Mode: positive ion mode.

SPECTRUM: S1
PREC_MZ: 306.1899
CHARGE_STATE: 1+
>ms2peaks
picco 83.0856: 109 C6H11+ | picco 125.0960: 100 C8H13O+ |
picco 129.0545: 176 C6H9O3+ | picco 147.1169: 113 C11H15+ |
picco 175.1114: 128 C12H15O+ | picco 180.1018: 531 |
picco 181.1051: 99 | picco 189.1274: 96 C13H17O+ |
picco 193.1222: 377 C12H17O2+ | picco 211.1328: 999 C12H19O3+ (C2H9NO3 lost) |
picco 217.1223: 190 C14H17O2+ (H11NO4 lost) | picco 235.1327: 442 C14H19O3+ (H9NO3 lost) |
picco 253.1431: 587 C14H21O4+ (2 H2O + NH3 lost) | picco 271.1536: 819 C14H23O5+ (H2O + NH3 lost)
-> Ion formula probably C14H28NO6+. RT 3.3 min.

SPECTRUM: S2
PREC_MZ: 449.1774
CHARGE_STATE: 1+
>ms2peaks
picco 61.0400: 691 | picco 79.0544: 85 C6H7+ |
picco 85.0284: 214 C4H5O2+ | picco 93.0698: 103 C7H9+ |
picco 133.1012: 98 C10H13+ | picco 135.1167: 505 C10H15+ |
picco 139.0754: 84 C8H11O2+ | picco 149.1325: 144 C11H17+ |
picco 159.1171: 88 C12H15+ | picco 177.1273: 215 C12H17O+ |
picco 195.1379: 526 C12H19O2+ | picco 221.1537: 114 C14H21O2+ |
picco 255.2104: 98 | picco 449.1780: 999 C21H30NaO9+ precursor
-> C21H30NaO9+; most likely C21H30O9 as [M+Na]+. No structure assigned. This ion alone may not settle the call. RT 3.4 min.

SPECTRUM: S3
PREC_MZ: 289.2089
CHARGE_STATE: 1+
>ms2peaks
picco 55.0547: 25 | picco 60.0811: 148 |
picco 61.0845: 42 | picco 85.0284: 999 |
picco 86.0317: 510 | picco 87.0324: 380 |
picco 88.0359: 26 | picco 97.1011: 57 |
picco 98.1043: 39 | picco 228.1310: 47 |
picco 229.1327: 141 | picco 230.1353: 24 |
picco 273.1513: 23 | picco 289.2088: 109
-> Fragments with one fitting formula: 85.0284 C4H5O2+, 60.0811 C3H10N+. No formula scored well. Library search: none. RT 3.4 min.

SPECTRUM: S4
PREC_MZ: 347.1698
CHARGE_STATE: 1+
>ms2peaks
picco 81.0699: 73 C6H9+ | picco 85.0284: 65 C4H5O2+ |
picco 93.0698: 236 C7H9+ | picco 95.0854: 126 C7H11+ |
picco 107.0854: 471 C8H11+ | picco 135.1167: 999 C10H15+ |
picco 136.1200: 47 | picco 141.0181: 347 C6H5O4+ |
picco 153.1273: 739 C10H17O+ | picco 171.1378: 65 C10H19O2+ |
picco 245.0693: 117 | picco 263.0796: 69 |
picco 265.1428: 46 C15H21O4+ (CH6O4 lost) | picco 311.1480: 46 C16H23O6+ (2 H2O lost)
-> C16H27O8+; most likely C16H26O8 as [M+H]+. No structure assigned. RT 3.2 min.

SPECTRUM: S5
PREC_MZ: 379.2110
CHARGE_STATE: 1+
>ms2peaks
picco 69.0701: 241 C5H9+ | picco 97.0647: 118 C6H9O+ |
picco 107.0855: 200 C8H11+ | picco 109.1011: 999 C8H13+ |
picco 121.0646: 159 C8H9O+ | picco 123.1167: 213 C9H15+ |
picco 127.1117: 268 C8H15O+ | picco 133.1012: 200 C10H13+ |
picco 151.1116: 265 C10H15O+ | picco 169.1222: 629 C10H17O2+ |
picco 187.1328: 378 C10H19O3+ | picco 267.1738: 253 C19H23O+ |
picco 362.1968: 167 | picco 379.2117: 382 C21H31O6+ precursor
-> C21H31O6+; most likely C21H30O6 as [M+H]+. No structure assigned. RT 3.3 min.

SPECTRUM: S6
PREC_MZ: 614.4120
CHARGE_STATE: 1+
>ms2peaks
picco 86.0964: 911 C5H12N+ | picco 114.0660: 62 C4H8N3O+ |
picco 162.9784: 50 | picco 170.0596: 59 C11H8NO+ |
picco 199.1802: 999 C11H23N2O+ | picco 207.8615: 54 |
picco 227.1755: 671 C12H23N2O2+ | picco 369.1521: 241 C16H23N3O7+• |
picco 370.1544: 108 | picco 531.7153: 67 |
picco 540.8298: 56
-> C30H56N5O8+; most likely C30H55N5O8 as [M+H]+. No structure assigned. RT 3.2 min.

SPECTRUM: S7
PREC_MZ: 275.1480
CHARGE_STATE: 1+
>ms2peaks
picco 81.0700: 340 C6H9+ | picco 85.0284: 379 C4H5O2+ |
picco 95.0854: 395 C7H11+ | picco 119.0855: 299 C9H11+ |
picco 133.1011: 294 C10H13+ | picco 161.1326: 338 C12H17+ |
picco 175.1117: 415 C12H15O+ | picco 179.1429: 388 C12H19O+ (CH4O5 lost) |
picco 193.1221: 429 C12H17O2+ (CH6O4 lost) | picco 197.1534: 404 C12H21O2+ (CH2O4 lost) |
picco 203.1068: 276 C13H15O2+ (H8O4 lost) | picco 221.1173: 999 C13H17O3+ (3 H2O lost) |
picco 221.1517: 273 | picco 239.1276: 897 C13H19O4+ (2 H2O lost)
-> C13H23O6+; most likely C13H22O6 as [M+H]+. No structure assigned. RT 3.3 min.

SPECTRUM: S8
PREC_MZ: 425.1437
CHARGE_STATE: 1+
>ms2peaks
picco 81.0700: 253 C6H9+ | picco 85.0284: 416 C4H5O2+ |
picco 141.0182: 272 C6H5O4+ | picco 149.1325: 349 C11H17+ |
picco 177.1277: 256 C12H17O+ | picco 180.1019: 754 |
picco 189.0906: 263 C12H13O2+ | picco 195.1379: 626 C12H19O2+ |
picco 203.1078: 688 | picco 207.1015: 999 C12H15O3+ |
picco 231.1015: 421 C14H15O3+ | picco 249.1111: 557 C14H17O4+ |
picco 303.1693: 288 | picco 425.1425: 300 C20H25O10+ precursor
-> Ion formula probably C20H25O10+. RT 3.3 min.

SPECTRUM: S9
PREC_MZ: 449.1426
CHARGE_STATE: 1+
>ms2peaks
picco 61.0400: 999 | picco 100.0757: 482 |
picco 135.1166: 543 C10H15+ | picco 169.1335: 520 |
picco 177.1272: 470 C12H17O+ | picco 195.1378: 958 C12H19O2+ |
picco 203.1102: 320 | picco 203.1428: 426 C14H19O+ |
picco 219.1379: 660 C14H19O2+ | picco 221.1533: 863 C14H21O2+ |
picco 237.1483: 424 C14H21O3+ | picco 273.0757: 375 C15H13O5+ |
picco 273.1096: 864 C14H18NaO4+ | picco 449.1423: 734 C20H26NaO10+ precursor
-> C20H26NaO10+; most likely C20H26O10 as [M+Na]+. No structure assigned. A better scan would help confirm this. RT 3.2 min.

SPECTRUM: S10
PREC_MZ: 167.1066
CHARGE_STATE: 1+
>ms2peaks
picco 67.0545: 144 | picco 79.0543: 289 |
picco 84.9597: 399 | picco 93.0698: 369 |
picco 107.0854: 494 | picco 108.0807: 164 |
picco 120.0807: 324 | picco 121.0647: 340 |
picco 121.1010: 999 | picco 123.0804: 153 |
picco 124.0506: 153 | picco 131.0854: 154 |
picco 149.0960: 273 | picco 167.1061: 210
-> Mass differences fit H2O to 149.0960, CH2O2 to 121.1010, C2H6O to 121.0647, C2H4O2 to 107.0854. Fragments with one fitting formula: 149.0960 C10H13O+, 124.0506 C5H6N3O+, 123.0804 C8H11O+, 121.1010 C9H13+, 121.0647 C8H9O+, 120.0807 C8H10N+, 108.0807 C7H10N+, 107.0854 C8H11+, 93.0698 C7H9+, 79.0543 C6H7+, 67.0545 C5H7+. No formula scored well. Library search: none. RT 3.4 min.

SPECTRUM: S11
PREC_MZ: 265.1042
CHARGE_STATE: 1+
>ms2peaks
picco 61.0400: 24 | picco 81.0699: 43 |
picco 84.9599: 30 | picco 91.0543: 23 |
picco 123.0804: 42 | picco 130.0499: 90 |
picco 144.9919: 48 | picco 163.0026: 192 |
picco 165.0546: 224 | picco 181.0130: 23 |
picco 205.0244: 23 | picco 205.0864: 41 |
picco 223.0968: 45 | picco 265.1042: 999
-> Composition C12H18NaO5+; not identified further. This ion alone may not settle the call. RT 3.2 min.

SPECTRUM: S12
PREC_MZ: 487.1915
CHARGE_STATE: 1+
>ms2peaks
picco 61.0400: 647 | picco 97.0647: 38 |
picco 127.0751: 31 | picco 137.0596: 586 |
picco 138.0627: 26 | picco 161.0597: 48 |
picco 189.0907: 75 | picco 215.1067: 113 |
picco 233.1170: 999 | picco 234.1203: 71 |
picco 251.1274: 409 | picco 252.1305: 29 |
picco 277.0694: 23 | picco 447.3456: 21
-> Ranked ion formulas (unconfirmed): C21H31N2O11+, score 0.61. Assuming C21H31N2O11+: fragments: 251.1274 C14H19O4+, 233.1170 C14H17O3+, 215.1067 C14H15O2+, 189.0907 C12H13O2+, 161.0597 C10H9O2+, 137.0596 C8H9O2+. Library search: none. RT 3.2 min.

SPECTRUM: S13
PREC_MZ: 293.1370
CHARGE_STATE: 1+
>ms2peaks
picco 147.0804: 58 C10H11O+ | picco 151.0754: 69 C9H11O2+ |
picco 154.0623: 51 | picco 169.0858: 69 C9H13O3+ |
picco 193.1220: 55 C12H17O2+ | picco 197.0806: 999 C10H13O4+ (C6H8O lost) |
picco 203.0700: 106 C12H11O3+ (C4H10O2 lost) | picco 203.1060: 72 C13H15O2+ (C3H6O3 lost) |
picco 221.1172: 123 C13H17O3+ (C3H4O2 lost) | picco 239.1276: 141 C13H19O4+ (C3H2O lost) |
picco 261.1123: 52 C15H17O4+ (CH4O lost) | picco 275.1240: 124 |
picco 275.1487: 99 | picco 293.1355: 161 C16H21O5+ precursor
-> Ion formula probably C16H21O5+. A better scan would help confirm this. RT 3.3 min.

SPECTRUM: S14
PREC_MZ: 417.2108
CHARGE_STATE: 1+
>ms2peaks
picco 71.0493: 122 C4H7O+ | picco 85.0285: 108 C4H5O2+ |
picco 95.0856: 71 C7H11+ | picco 107.0854: 100 C8H11+ |
picco 109.1011: 70 C8H13+ | picco 125.0960: 117 C8H13O+ |
picco 135.1170: 92 C10H15+ | picco 137.0958: 97 C9H13O+ |
picco 181.0857: 138 C10H13O3+ | picco 187.1481: 99 C14H19+ |
picco 205.1587: 286 C14H21O+ | picco 223.1692: 999 C14H23O2+ |
picco 241.1795: 224 C14H25O3+ | picco 268.0272: 64
-> C20H33O9+; most likely C20H32O9 as [M+H]+. No structure assigned. RT 3.4 min.

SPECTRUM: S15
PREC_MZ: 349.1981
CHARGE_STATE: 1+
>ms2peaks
picco 61.0400: 130 | picco 62.0604: 77 |
picco 81.0699: 163 C6H9+ | picco 93.0698: 85 C7H9+ |
picco 95.0855: 139 C7H11+ | picco 137.1322: 122 C10H17+ |
picco 147.1168: 102 C11H15+ | picco 180.1019: 317 |
picco 193.1221: 329 C12H17O2+ | picco 211.1328: 999 C12H19O3+ |
picco 217.1222: 114 | picco 235.1327: 200 C14H19O3+ |
picco 253.1429: 457 C14H21O4+ (C4H9NaO lost) | picco 271.1536: 632 C14H23O5+ (C4H7Na lost)
-> Ion formula probably C18H30NaO5+. This ion alone may not settle the call. RT 3.3 min.

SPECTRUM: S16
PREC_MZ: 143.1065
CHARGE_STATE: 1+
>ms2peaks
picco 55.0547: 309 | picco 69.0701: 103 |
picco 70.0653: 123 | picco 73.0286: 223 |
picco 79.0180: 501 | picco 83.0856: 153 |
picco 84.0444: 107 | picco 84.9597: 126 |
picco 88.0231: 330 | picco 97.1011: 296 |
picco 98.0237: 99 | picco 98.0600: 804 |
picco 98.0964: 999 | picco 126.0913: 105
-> Mass differences fit CH2O2 to 97.1011, C2H4O2 to 83.0856. Fragments with one fitting formula: 98.0964 C6H12N+, 98.0600 C5H8NO+, 97.1011 C7H13+, 84.0444 C4H6NO+, 83.0856 C6H11+, 73.0286 C3H5O2+, 70.0653 C4H8N+, 69.0701 C5H9+, 55.0547 C4H7+. No formula scored well. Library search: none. RT 3.3 min.

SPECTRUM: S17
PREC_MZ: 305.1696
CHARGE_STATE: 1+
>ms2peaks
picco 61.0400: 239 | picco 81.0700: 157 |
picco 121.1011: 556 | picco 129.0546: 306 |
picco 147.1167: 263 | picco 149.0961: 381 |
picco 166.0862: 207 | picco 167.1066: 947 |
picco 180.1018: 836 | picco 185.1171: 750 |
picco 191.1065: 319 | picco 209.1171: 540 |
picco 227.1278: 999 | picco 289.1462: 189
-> Fragments with one fitting formula: 149.0961 C10H13O+, 147.1167 C11H15+, 129.0546 C6H9O3+, 121.1011 C9H13+, 81.0700 C6H9+. Ranked ion formulas (unconfirmed): C13H25N2O6+, score 0.35. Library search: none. RT 3.4 min.

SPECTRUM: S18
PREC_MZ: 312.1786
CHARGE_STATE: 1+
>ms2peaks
picco 60.0812: 160 C3H10N+ | picco 85.0284: 999 C4H5O2+ |
picco 86.0317: 22 | picco 109.0646: 31 |
picco 123.0803: 169 C8H11O+ | picco 144.1017: 45 C7H14NO2+ |
picco 169.0857: 115 C9H13O3+ | picco 197.0807: 86 C10H13O4+ |
picco 253.1069: 64 C13H17O5+ (C3H9N lost) | picco 312.1798: 485 C16H26NO5+ precursor
-> Ion formula probably C16H26NO5+. RT 3.4 min.

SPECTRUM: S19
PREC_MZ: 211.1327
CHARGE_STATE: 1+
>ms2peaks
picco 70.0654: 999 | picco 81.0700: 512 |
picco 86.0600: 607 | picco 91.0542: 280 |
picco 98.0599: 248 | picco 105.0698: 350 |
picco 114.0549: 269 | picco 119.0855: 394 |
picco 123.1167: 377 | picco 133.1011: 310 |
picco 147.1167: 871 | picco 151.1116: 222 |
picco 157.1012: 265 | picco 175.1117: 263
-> Mass differences fit 2 H2O to 175.1117, 3 H2O to 157.1012, C2H4O2 to 151.1116, CH2O2 + H2O to 147.1167. Fragments with one fitting formula: 151.1116 C10H15O+, 147.1167 C11H15+, 133.1011 C10H13+, 123.1167 C9H15+, 119.0855 C9H11+, 105.0698 C8H9+, 91.0542 C7H7+, 81.0700 C6H9+. No formula scored well. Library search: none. RT 3.4 min.

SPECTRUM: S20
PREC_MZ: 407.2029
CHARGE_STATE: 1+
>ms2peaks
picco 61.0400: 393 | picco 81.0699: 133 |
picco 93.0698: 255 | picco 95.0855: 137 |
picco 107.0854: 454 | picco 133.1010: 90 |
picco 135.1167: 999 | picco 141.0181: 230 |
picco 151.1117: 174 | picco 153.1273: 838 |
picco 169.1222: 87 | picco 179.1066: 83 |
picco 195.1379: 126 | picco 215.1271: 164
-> Fragments with one fitting formula: 169.1222 C10H17O2+, 153.1273 C10H17O+, 151.1117 C10H15O+, 135.1167 C10H15+, 133.1010 C10H13+, 107.0854 C8H11+, 95.0855 C7H11+, 93.0698 C7H9+, 81.0699 C6H9+. Ranked ion formulas (unconfirmed): C20H32NaO7+, score 0.20; C17H31N2O9+, score 0.11. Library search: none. RT 3.2 min.

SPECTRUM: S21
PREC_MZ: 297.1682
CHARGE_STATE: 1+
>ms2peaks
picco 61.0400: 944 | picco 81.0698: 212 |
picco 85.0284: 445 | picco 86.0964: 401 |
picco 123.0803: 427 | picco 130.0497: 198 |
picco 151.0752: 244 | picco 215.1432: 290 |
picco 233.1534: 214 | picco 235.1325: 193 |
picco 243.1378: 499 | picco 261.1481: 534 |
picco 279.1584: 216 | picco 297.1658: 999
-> Mass differences fit H2O to 279.1584, 2 H2O to 261.1481, 3 H2O to 243.1378, CH2O2 + H2O to 233.1534. Fragments with one fitting formula: 123.0803 C8H11O+, 86.0964 C5H12N+, 85.0284 C4H5O2+, 81.0698 C6H9+. No formula scored well. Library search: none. RT 3.3 min.

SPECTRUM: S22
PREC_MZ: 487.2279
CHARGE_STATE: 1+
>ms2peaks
picco 61.0400: 364 | picco 127.0753: 27 |
picco 137.0596: 24 | picco 151.0753: 999 C9H11O2+ |
picco 152.0787: 41 | picco 175.0753: 68 C11H11O2+ |
picco 229.1223: 30 | picco 247.1327: 295 C15H19O3+ |
picco 265.1430: 190 C15H21O4+
-> Ion formula probably C22H35N2O10+. This ion alone may not settle the call. RT 3.4 min.

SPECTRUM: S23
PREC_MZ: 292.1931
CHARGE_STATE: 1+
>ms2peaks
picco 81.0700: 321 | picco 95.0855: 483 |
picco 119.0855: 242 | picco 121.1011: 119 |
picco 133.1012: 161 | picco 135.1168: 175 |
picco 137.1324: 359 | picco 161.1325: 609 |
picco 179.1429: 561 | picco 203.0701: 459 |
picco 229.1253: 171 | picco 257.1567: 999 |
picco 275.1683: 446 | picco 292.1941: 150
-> Mass differences fit H2O + NH3 to 257.1567. Ranked ion formulas (unconfirmed): C14H30NO3S+, score 0.73. The first would be C14H29NO3S as [M+H]+. Assuming C14H30NO3S+: main product ions: 275.1683 C14H27O3S+, 257.1567 C14H25O2S+, 229.1253 C12H21O2S+, 179.1429 C12H19O+, 161.1325 C12H17+, 137.1324 C10H17+, 135.1168 C10H15+, 133.1012 C10H13+, 121.1011 C9H13+, 119.0855 C9H11+, 95.0855 C7H11+, 81.0700 C6H9+. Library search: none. RT 3.4 min.

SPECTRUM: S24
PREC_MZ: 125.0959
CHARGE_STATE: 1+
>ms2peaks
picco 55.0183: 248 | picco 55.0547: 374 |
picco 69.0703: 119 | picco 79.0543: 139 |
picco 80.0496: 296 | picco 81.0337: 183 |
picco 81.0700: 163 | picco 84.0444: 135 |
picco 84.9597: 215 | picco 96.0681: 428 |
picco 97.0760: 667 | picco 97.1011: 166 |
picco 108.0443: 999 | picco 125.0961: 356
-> Composition C8H13O+; not identified further. RT 3.3 min.

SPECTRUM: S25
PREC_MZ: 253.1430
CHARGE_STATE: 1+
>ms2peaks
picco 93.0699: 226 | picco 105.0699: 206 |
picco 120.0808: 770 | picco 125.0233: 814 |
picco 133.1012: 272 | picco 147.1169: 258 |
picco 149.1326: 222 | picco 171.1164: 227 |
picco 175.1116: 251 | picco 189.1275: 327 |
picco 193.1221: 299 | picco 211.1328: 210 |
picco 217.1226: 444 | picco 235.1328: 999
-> Mass differences fit H2O to 235.1328, 2 H2O to 217.1226, C2H4O2 to 193.1221, CH2O2 + H2O to 189.1275. Fragments with one fitting formula: 149.1326 C11H17+, 147.1169 C11H15+, 133.1012 C10H13+, 125.0233 C6H5O3+, 120.0808 C8H10N+, 105.0699 C8H9+, 93.0699 C7H9+. No formula scored well. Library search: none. RT 3.3 min.

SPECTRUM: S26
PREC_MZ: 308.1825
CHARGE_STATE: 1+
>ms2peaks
picco 59.0496: 816 C3H7O+ | picco 67.0546: 196 C5H7+ |
picco 81.0700: 599 C6H9+ | picco 85.0284: 999 C4H5O2+ |
picco 117.0911: 160 C6H13O2+ | picco 119.0854: 459 C9H11+ |
picco 123.1167: 737 C9H15+ | picco 135.0800: 177 C9H11O+ |
picco 137.0597: 273 C8H9O2+ | picco 141.1272: 480 C9H17O+ |
picco 147.0806: 208 C10H11O+ | picco 165.0911: 153 C10H13O2+ |
picco 249.1097: 773 | picco 308.1850: 597 C17H26NO4+ precursor
-> C17H26NO4+; most likely C17H25NO4 as [M+H]+. No structure assigned. RT 3.4 min.

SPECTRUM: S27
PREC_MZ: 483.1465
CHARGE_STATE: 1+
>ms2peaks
picco 114.0662: 25 | picco 119.0102: 53 C5H4NaO2+ |
picco 151.0751: 125 C9H11O2+ | picco 171.0766: 26 |
picco 217.1223: 27 | picco 235.1326: 25 |
picco 289.1040: 35 | picco 306.1022: 37 |
picco 307.1144: 999 C14H20NaO6+ | picco 308.1170: 52 |
picco 483.1469: 258 C20H28NaO12+ precursor
-> C20H28NaO12+; most likely C20H28O12 as [M+Na]+. No structure assigned. RT 3.2 min.

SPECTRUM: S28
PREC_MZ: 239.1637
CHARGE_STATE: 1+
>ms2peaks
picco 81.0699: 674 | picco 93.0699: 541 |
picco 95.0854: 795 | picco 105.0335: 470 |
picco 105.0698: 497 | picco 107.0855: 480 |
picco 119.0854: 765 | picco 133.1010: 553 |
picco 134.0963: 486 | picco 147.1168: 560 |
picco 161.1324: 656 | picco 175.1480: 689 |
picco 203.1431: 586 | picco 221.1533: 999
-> Mass differences fit H2O to 221.1533, 2 H2O to 203.1431, CH2O2 + H2O to 175.1480. Fragments with one fitting formula: 161.1324 C12H17+, 147.1168 C11H15+, 133.1010 C10H13+, 119.0854 C9H11+, 107.0855 C8H11+, 105.0698 C8H9+, 95.0854 C7H11+, 93.0699 C7H9+, 81.0699 C6H9+. No formula scored well. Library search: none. RT 3.3 min.

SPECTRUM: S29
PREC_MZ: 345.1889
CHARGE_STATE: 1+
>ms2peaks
picco 60.0811: 58 | picco 72.0809: 38 |
picco 81.0700: 84 C6H9+ | picco 85.0284: 322 C4H5O2+ |
picco 95.0854: 70 C7H11+ | picco 107.0854: 48 C8H11+ |
picco 109.1011: 46 C8H13+ | picco 137.1324: 96 C10H17+ |
picco 147.1166: 54 C11H15+ | picco 169.1222: 210 C10H17O2+ |
picco 201.1484: 52 C11H21O3+ | picco 269.1737: 37 C15H25O4+ (H5NaO3 lost) |
picco 273.1671: 463 C12H26NaO5+ (C3H4O2 lost) | picco 345.1883: 999 C15H30NaO7+ precursor
-> C15H30NaO7+; most likely C15H30O7 as [M+Na]+. No structure assigned. This ion alone may not settle the call. RT 3.4 min.

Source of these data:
Sample origin: Homo sapiens
Acquired on: Q Exactive
Sample: material: urine; clinical group: no diabetes, overweight; method: C18 RP-UHPLC, positive mode, Q Exactive
Dataset: IIN - Seed Urine Data
